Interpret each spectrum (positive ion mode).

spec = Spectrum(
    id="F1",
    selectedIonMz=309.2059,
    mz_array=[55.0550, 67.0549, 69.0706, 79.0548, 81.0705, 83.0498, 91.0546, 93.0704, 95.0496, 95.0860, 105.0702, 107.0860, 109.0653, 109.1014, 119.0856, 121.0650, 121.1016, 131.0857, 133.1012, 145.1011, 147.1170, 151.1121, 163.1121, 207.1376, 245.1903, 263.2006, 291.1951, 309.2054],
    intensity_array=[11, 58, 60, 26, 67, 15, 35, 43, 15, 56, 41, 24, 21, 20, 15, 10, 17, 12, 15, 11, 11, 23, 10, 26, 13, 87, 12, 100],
    assignment=["C4H7+", "C5H7+", "C5H9+", "C6H7+", "C6H9+", "C5H7O+", "C7H7+", "C7H9+", "C6H7O+", "C7H11+", "C8H9+", "C8H11+", "C7H9O+", "C8H13+", "C9H11+", "C8H9O+", "C9H13+", "C10H11+", "C10H13+", "C11H13+", "C11H15+", "C10H15O+", "C11H15O+", "C13H19O2+", "C17H25O+ (CH2O2 + H2O lost)", "C17H27O2+ (CH2O2 lost)", "", "precursor"]
)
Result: Best ion formula, uncertain: C18H29O4+. (p = 0.85). CE 27.5.

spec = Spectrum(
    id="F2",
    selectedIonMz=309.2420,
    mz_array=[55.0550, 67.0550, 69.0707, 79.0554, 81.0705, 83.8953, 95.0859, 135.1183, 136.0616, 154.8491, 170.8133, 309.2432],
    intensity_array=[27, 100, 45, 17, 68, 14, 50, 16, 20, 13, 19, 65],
    assignment=["C4H7+", "C5H7+", "C5H9+", "C6H7+", "C6H9+", "", "C7H11+", "", "", "", "", "precursor"]
)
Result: Best ion formula, uncertain: C19H33O3+. (p = 0.88). CE 27.5.
Candidates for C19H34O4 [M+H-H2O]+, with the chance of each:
Avocadyne Acetate, C#CCCCCCCCCCCCC(O)CC(O)COC(C)=O 0.12
other 0.88

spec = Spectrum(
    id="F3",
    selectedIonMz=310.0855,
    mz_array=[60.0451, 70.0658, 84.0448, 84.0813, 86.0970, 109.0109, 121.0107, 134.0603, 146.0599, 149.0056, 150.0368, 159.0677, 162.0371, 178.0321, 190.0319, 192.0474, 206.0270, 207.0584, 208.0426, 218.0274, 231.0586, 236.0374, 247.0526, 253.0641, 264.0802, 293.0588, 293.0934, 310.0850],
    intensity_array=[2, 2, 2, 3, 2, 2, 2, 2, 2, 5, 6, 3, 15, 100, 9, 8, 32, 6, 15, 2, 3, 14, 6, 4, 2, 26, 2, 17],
    assignment=["", "", "", "", "", "", "", "", "", "C8H5OS+", "C8H8NS+", "", "C9H8NS+", "C9H8NOS+", "C10H8NOS+", "C10H10NOS+", "C10H8NO2S+", "C10H11N2OS+", "C10H10NO2S+", "", "", "C11H10NO3S+ (C2H6N2O lost)", "", "C11H13N2O3S+ (C2H3NO lost)", "", "", "", "precursor"]
)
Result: Likely formula C13H15N3O4S ([M+H]+, ion C13H16N3O4S+). Class: Carboxylic acids and derivatives. (p = 0.89). CE 27.5.
Candidates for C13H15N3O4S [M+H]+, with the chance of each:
NC(Cc1cc(O)c2c(c1)SCC=N2)C(=O)NCC(=O)O (in silico) 0.12
CNC(=O)C1=Nc2c(O)cc(CC(N)C(=O)O)cc2SC1 (in silico) 0.05
other 0.83

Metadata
Species named by the depositors: Marchantia polymorpha
Instrument: Q Exactive
Dataset: Reference metabolome of Marchantia polymorpha, several tissues, redundant spectra removed
